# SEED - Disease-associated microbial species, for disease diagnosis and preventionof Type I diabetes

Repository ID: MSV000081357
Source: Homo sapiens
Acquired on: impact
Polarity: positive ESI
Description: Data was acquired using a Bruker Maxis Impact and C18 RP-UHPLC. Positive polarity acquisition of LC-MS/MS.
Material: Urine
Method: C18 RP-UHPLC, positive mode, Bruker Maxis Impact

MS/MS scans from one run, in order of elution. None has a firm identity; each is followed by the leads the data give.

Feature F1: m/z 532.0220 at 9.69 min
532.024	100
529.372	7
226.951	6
Reads as inorganic or metal-containing ion. A better scan would help confirm this. (p = 0.71)

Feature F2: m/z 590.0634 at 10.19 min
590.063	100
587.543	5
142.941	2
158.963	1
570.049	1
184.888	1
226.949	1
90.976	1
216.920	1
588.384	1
Reads as inorganic or metal-containing ion. A better scan would help confirm this. (p = 0.77)

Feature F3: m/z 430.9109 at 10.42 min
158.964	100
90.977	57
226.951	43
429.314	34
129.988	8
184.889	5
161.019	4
Reads as salt cluster ion (C6H6O12Na7+). (p = 0.84)

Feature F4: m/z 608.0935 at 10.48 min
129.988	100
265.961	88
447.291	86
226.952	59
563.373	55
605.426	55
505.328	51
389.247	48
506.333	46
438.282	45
Reads as inorganic or metal-containing ion. A better scan would help confirm this. (p = 0.77)

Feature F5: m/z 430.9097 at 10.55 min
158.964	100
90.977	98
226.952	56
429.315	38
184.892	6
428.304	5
Reads as salt cluster ion (C6H6O12Na7+). (p = 0.84)

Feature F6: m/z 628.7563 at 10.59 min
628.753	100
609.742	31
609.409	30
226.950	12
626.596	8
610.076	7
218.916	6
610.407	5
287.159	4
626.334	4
Reads as inorganic or metal-containing ion. A better scan would help confirm this. (p = 0.78)

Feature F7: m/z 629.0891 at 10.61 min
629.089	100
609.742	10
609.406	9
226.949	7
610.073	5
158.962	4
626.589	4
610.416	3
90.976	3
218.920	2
Reads as inorganic or metal-containing ion. A better scan would help confirm this. (p = 0.78)

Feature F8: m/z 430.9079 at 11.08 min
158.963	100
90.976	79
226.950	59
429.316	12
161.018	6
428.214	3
Reads as inorganic or metal-containing ion. (p = 0.80)

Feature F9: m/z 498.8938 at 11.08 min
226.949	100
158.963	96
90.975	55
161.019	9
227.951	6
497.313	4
Reads as inorganic or metal-containing ion. (p = 0.80)

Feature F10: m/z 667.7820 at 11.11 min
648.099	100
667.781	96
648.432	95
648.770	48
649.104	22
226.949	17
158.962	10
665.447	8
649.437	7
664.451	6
Reads as inorganic or metal-containing ion. A better scan would help confirm this. (p = 0.68)

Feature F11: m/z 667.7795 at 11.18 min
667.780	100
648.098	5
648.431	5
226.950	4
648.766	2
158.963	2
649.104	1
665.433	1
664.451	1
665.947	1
Reads as inorganic or metal-containing ion. A better scan would help confirm this. (p = 0.77)

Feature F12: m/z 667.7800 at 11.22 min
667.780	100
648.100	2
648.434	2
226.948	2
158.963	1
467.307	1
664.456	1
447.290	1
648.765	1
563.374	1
Reads as inorganic or metal-containing ion. A better scan would help confirm this. (p = 0.76)

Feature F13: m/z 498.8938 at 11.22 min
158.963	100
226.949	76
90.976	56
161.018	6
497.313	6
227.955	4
Reads as inorganic or metal-containing ion. (p = 0.80)

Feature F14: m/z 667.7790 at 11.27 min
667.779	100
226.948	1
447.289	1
Reads as inorganic or metal-containing ion. A better scan would help confirm this. (p = 0.78)

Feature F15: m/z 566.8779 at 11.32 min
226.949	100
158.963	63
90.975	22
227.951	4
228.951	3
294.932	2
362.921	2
Reads as inorganic or metal-containing ion. (p = 0.80)
